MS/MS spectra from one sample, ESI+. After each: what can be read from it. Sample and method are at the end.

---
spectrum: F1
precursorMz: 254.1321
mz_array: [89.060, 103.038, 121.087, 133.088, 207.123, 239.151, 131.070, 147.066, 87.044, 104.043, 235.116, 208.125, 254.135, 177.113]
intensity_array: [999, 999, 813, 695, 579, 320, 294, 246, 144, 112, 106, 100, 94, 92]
Not annotated. Retention 1.9 min.

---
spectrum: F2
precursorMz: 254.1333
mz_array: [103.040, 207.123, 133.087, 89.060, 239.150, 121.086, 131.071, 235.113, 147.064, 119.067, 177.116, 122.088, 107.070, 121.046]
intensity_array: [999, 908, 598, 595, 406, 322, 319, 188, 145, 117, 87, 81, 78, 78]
Likely magnesium adduct ion: MgC8H21N3O3Na+. Confidence 0.52. Retention 1.9 min.

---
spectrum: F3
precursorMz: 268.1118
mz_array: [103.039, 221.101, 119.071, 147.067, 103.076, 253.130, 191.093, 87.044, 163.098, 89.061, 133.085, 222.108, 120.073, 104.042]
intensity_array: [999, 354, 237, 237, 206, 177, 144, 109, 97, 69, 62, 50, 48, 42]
Small ions: 103.076 C5H11O2+, 87.044 C4H7O2+. Retention 1.9 min.

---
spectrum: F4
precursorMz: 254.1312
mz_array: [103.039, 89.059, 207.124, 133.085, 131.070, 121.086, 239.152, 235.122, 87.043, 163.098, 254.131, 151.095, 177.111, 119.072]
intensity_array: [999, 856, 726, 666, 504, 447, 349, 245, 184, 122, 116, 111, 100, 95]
Unassigned. Retention 1.9 min.

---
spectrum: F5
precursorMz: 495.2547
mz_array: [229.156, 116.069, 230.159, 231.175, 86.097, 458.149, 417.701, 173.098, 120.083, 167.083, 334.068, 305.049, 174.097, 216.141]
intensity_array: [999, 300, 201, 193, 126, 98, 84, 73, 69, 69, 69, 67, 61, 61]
Small ions: 86.097 C5H12N+. Retention 1.9 min.

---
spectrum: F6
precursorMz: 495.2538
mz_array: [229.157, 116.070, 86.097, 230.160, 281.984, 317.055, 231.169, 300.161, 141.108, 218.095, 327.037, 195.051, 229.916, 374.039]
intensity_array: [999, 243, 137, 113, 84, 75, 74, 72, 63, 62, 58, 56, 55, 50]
Small ions: 116.070 C5H10NO2+, 86.097 C5H12N+. Retention 1.9 min.

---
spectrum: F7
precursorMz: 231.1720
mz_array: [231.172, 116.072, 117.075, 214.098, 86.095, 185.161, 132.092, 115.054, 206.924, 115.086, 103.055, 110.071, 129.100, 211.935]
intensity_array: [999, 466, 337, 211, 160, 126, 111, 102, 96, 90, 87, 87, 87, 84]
Small ions: 115.054 C9H7+. Retention 2.0 min.

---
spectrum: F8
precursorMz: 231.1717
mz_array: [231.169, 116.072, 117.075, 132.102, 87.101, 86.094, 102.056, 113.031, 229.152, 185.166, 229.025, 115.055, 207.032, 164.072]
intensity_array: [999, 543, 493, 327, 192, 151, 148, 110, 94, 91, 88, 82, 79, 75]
Best ion formula, uncertain: C11H23N2O3+. This scan alone may not settle the call. Retention 2.0 min.

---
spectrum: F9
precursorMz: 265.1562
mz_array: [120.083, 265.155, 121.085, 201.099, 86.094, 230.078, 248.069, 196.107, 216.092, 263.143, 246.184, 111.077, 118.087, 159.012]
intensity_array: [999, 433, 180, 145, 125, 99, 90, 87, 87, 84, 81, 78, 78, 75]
Composition C14H21N2O3+; not identified further. This scan alone may not settle the call. Some main peaks are unassigned, so the spectrum may be mixed. Retention 2.1 min.

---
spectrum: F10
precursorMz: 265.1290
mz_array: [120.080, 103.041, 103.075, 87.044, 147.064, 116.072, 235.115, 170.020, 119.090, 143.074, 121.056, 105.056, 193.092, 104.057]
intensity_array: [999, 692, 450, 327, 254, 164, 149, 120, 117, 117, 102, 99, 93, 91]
Losses from the precursor: C6H10O5 to 103.075. Small ions: 120.080 C8H10N+, 87.044 C4H7O2+. Candidate ion formulas, none certain: C12H17N4O3+, score 0.38. Retention 2.2 min.

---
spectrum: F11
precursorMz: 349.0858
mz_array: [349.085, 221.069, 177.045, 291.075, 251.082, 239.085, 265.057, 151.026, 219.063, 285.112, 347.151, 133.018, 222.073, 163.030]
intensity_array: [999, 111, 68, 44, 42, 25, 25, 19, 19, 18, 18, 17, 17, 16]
Not annotated. Retention 2.3 min.

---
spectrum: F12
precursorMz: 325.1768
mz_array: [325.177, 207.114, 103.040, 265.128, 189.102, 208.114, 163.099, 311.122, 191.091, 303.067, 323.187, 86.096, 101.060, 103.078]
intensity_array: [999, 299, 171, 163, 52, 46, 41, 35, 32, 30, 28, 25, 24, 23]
Best ion formula, uncertain: C16H25N2O5+. This scan alone may not settle the call. Retention 2.3 min.

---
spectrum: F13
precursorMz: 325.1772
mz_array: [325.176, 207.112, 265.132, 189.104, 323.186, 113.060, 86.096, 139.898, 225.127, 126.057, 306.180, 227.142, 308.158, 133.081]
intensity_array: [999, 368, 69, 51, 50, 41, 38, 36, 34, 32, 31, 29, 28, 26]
Small ions: 113.060 C6H9O2+, 86.096 C5H12N+. Retention 2.3 min.

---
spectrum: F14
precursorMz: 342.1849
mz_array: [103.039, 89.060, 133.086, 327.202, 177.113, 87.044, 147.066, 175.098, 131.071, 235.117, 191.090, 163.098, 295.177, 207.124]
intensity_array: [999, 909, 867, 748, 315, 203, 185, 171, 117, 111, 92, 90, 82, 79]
Likely magnesium adduct ion: MgC18H28N3S+. Confidence 0.64. Retention 2.4 min.

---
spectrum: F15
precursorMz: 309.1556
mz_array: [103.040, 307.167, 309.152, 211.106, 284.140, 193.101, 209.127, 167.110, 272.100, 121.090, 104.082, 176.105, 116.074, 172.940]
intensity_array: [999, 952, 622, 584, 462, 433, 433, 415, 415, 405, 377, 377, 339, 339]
Small ions: 104.082 C3H10N3O+. Retention 2.4 min.

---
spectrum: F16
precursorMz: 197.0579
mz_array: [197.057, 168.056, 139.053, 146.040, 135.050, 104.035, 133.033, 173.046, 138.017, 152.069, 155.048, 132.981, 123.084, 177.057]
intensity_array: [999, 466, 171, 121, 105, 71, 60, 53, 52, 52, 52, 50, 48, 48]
Best ion formula, uncertain: C11H10NaO2+. Another ion of the same compound would help confirm this. Retention 2.4 min.

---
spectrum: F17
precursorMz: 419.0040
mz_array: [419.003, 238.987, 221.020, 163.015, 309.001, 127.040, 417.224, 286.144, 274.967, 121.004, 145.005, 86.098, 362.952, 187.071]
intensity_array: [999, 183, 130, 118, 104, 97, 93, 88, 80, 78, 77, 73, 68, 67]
Best ion formula, uncertain: C12H19Cl3NaO8+. This scan alone may not settle the call. Retention 2.5 min.

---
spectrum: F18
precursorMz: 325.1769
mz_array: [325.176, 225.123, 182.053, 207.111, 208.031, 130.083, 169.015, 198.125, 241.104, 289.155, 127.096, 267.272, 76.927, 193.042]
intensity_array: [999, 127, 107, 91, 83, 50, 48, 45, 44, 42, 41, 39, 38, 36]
Losses from the precursor: 2 H2O to 289.155. Retention 2.5 min.

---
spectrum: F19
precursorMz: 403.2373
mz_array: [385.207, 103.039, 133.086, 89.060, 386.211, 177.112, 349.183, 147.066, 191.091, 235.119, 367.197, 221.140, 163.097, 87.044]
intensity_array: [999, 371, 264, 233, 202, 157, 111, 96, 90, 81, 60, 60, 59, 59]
Likely magnesium adduct ion: MgC14H36N4O6Na+. Confidence 0.73. Retention 2.5 min.

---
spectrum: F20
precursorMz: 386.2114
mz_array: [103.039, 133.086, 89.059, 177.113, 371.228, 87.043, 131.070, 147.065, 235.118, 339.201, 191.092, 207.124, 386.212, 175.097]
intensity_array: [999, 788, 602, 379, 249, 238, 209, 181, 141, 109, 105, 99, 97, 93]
Likely magnesium adduct ion: MgC13H34N2O9+. Confidence 0.74. Retention 2.5 min.

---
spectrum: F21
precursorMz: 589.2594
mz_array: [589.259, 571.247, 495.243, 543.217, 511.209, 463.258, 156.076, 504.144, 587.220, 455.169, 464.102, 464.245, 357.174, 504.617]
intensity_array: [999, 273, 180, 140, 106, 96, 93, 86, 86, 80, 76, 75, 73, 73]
Losses from the precursor: H2O to 571.247, C2H6O to 543.217, C6H6 to 511.209. Small ions: 156.076 C6H10N3O2+. Retention 2.6 min.

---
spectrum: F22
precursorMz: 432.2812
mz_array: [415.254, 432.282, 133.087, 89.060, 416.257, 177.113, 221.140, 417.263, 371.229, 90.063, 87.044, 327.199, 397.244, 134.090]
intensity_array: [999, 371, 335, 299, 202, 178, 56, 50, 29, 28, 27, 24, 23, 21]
Likely Nonaethylene glycol, OCCOCCOCCOCCOCCOCCOCCOCCOCCO (C18H38O10, [M+NH4]+). Confidence 0.87. Retention 2.6 min.
Possible structures for C18H38O10 [M+NH4]+ (probability): Nonaethylene glycol, OCCOCCOCCOCCOCCOCCOCCOCCOCCO, p=87% | something else, p=13%
Peaks: 432.282: C18H42NO10+ precursor | 415.254: C18H39O10+ | 177.113: C8H17O4+ | 133.087: C6H13O3+ | 89.060: C4H9O2+

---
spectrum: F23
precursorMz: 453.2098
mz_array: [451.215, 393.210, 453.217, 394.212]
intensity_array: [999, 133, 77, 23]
Composition C18H38KO10+; not identified further. Another ion of the same compound would help confirm this. Some main peaks are unassigned, so the spectrum may be mixed. Retention 2.6 min.

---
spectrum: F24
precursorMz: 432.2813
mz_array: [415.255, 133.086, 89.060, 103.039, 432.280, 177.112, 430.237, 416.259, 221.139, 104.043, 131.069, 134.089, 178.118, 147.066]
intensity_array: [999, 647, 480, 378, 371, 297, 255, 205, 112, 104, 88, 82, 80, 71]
Likely Nonaethylene glycol, OCCOCCOCCOCCOCCOCCOCCOCCOCCO (C18H38O10, [M+NH4]+). Confidence 0.83. Retention 2.7 min.
Possible structures for C18H38O10 [M+NH4]+ (probability): Nonaethylene glycol, OCCOCCOCCOCCOCCOCCOCCOCCOCCO, p=83% | something else, p=17%
Peaks: 432.280: C18H42NO10+ precursor | 415.255: C18H39O10+ | 221.139: C13H19NO2+• | 177.112: C8H17O4+ | 147.066: C6H11O4+ | 133.086: C6H13O3+ | 103.039: C4H7O3+ | 89.060: C4H9O2+

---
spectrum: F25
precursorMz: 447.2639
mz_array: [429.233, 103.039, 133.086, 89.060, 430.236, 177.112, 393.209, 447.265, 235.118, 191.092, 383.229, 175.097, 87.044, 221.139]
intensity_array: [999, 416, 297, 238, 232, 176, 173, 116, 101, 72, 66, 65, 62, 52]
Small ions: 133.086 C6H13O3+, 103.039 C4H7O3+, 89.060 C4H9O2+, 87.044 C4H7O2+. Retention 2.7 min.

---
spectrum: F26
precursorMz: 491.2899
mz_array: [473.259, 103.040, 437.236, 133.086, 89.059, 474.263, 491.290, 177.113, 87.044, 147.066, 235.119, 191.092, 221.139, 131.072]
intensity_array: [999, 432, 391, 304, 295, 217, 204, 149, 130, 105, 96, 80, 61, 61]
Best ion formula, uncertain: C28H44O5P+. This spectrum alone may not be enough to confirm it. Retention 2.8 min.

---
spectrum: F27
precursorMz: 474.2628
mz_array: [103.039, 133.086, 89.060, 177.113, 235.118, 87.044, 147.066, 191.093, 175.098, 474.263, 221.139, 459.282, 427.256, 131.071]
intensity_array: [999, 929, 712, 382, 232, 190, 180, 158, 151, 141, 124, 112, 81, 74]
Small ions: 133.086 C6H13O3+, 131.071 C6H11O3+, 103.039 C4H7O3+, 89.060 C4H9O2+, 87.044 C4H7O2+. Candidate ion formulas, none certain: C23H41NO7P+, score 0.20. Retention 2.8 min.

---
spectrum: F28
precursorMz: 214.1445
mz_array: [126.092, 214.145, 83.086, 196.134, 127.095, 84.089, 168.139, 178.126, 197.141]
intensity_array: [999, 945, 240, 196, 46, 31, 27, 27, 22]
Losses from the precursor: H2O to 196.134. Candidate ion formulas, none certain: C11H20NO3+, score 0.90. The first would be C11H19NO3 as [M+H]+. Under C11H20NO3+: fragments: 126.092 C7H12NO+, 83.086 C6H11+. Retention 2.8 min.

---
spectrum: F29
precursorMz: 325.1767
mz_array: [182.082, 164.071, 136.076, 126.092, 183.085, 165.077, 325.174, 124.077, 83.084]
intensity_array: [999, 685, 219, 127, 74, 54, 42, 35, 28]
Best ion formula, uncertain: C16H25N2O5+. This spectrum alone may not be enough to confirm it. Confidence 0.64. Retention 2.8 min.
Peaks: 325.174: C16H25N2O5+ precursor | 182.082: C9H12NO3+ | 164.071: C9H10NO2+ | 136.076: C8H10NO+ | 126.092: C7H12NO+

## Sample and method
Organism: Homo sapiens
Mass spectrometer: maXis
Study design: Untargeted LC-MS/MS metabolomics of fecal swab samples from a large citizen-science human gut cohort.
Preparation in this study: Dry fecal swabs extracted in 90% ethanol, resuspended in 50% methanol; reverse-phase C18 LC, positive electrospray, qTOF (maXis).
Material: feces
Clinical group: unhealthy (not otherwise specified)
Extract: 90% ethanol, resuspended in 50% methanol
Study: AmericanGut3K dataset
